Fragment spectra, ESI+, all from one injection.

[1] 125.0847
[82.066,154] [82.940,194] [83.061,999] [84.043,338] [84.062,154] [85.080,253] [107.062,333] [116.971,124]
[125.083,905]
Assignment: By mass alone: 82.066 C5H8N+. No formula scored well. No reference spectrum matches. It comes off at 7.6 min.

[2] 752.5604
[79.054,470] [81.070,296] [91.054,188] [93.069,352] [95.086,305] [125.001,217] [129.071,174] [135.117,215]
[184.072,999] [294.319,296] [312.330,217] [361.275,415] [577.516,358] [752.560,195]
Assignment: Best ion formula, uncertain: C43H79NO7P+. Likely class: Glycerophospholipids. It comes off at 7.7 min.
Fragment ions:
- 752.560: C43H79NO7P+ (precursor)
- 577.516: C37H69O4+
- 361.275: C23H37O3+
- 135.117: C10H15+
- 129.071: C10H9+
- 95.086: C7H11+
- 93.069: C7H9+
- 91.054: C7H7+
- 81.070: C6H9+
- 79.054: C6H7+

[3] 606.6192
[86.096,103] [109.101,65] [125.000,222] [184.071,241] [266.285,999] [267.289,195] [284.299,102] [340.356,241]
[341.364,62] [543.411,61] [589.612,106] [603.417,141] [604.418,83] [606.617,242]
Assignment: The ion is C40H80NO2+. A better scan would help confirm this. It comes off at 7.7 min.
Fragment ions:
- 606.617: C40H80NO2+ (precursor)
- 340.356: C22H46NO+
- 266.285: C18H36N+
- 109.101: C8H13+
- 86.096: C5H12N+
Chance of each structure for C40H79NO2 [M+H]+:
- N-[(E,2S,3R)-3-hydroxyoctadec-4-en-2-yl]docosanamide, CCCCCCCCCCCCCC=CC(O)C(C)NC(=O)CCCCCCCCCCCCCCCCCCCCC: 0.30
- none of these: 0.70

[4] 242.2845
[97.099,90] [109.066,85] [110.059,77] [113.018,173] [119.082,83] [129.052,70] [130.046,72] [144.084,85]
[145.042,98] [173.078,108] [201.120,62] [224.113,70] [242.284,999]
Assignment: Best ion formula, uncertain: C16H36N+. It comes off at 7.7 min.

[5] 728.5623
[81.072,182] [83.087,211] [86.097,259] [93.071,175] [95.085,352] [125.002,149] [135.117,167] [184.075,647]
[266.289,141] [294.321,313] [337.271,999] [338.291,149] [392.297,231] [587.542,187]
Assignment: Best ion formula, uncertain: C41H79NO7P+. Likely class: Glycerophospholipids. It comes off at 7.8 min.
Fragment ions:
- 587.542: C39H71O3+
- 337.271: C21H37O3+
- 135.117: C10H15+
- 95.085: C7H11+
- 93.071: C7H9+
- 86.097: C5H12N+
- 83.087: C6H11+

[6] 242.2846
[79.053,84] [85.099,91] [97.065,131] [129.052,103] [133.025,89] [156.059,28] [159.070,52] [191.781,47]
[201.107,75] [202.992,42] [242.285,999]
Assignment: Best ion formula, uncertain: C16H36N+. It comes off at 7.8 min.

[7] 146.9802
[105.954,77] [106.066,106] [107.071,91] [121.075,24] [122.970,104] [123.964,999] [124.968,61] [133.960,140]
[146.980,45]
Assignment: Likely inorganic or metal-containing ion. It comes off at 7.8 min.

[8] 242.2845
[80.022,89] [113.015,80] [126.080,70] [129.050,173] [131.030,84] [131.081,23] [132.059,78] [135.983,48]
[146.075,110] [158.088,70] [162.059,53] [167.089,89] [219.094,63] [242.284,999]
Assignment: Best ion formula, uncertain: C16H36N+. It comes off at 7.9 min.

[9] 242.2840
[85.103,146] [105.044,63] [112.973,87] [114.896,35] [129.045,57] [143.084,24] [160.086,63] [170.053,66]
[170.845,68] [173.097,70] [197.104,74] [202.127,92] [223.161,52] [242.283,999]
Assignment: The ion is C16H36N+. It comes off at 7.9 min.

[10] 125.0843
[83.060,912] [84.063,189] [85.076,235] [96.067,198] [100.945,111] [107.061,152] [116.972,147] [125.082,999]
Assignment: No formula scored well. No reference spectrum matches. It comes off at 7.9 min.

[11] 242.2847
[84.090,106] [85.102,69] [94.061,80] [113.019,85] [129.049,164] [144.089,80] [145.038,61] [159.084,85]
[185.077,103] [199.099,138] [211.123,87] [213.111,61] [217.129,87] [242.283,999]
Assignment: Best ion formula, uncertain: C16H36N+. It comes off at 7.9 min.

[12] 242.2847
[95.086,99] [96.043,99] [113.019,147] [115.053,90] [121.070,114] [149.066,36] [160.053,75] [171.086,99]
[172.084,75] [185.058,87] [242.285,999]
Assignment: Best ion formula, uncertain: C16H36N+. It comes off at 7.9 min.

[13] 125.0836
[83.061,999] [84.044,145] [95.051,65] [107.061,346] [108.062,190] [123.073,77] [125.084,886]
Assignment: By mass alone: 84.044 C4H6NO+, 83.061 C4H7N2+. No formula scored well. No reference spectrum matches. It comes off at 8.0 min.

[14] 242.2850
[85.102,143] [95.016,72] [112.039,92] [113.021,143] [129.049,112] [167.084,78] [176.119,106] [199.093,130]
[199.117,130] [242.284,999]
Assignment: Best ion formula, uncertain: C16H36N+. It comes off at 8.0 min.

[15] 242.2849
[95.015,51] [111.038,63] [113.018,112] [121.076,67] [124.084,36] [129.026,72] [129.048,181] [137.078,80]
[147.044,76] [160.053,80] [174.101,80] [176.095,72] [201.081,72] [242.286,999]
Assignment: Best ion formula, uncertain: C16H36N+. A better scan would help confirm this. It comes off at 8.0 min.

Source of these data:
Organism or sample type: Mus musculus
Mass spectrometer: maXis
Sample: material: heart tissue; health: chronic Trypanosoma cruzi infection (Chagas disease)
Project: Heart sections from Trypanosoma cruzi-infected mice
